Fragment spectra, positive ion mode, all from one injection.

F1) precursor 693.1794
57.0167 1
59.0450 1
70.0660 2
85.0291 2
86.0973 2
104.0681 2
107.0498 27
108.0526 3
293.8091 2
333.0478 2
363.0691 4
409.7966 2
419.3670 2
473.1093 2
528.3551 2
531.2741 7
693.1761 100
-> Small ions: 107.0498 C7H7O+, 85.0291 C4H5O2+. Retention time: 11.2 min.

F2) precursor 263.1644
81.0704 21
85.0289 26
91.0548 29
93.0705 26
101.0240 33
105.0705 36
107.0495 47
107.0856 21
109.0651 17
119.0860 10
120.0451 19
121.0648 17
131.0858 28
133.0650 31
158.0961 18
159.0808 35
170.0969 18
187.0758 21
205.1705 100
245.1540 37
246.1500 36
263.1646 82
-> Fragment formulas: 245.1540 C16H21O2+, 159.0808 C11H11O+, 107.0495 C7H7O+, 105.0705 C8H9+. The ion is C16H23O3+. Retention time: 11.2 min.

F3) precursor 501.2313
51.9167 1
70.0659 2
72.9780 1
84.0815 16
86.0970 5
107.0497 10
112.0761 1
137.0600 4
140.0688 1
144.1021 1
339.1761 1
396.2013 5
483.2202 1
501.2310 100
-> Small ions: 144.1021 C7H14NO2+, 112.0761 C6H10NO+, 107.0497 C7H7O+, 86.0970 C5H12N+, 84.0815 C5H10N+. Retention time: 11.2 min.

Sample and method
Source: Cyrtopodium glutiniferum
MS platform: Q Exactive Plus
Preparation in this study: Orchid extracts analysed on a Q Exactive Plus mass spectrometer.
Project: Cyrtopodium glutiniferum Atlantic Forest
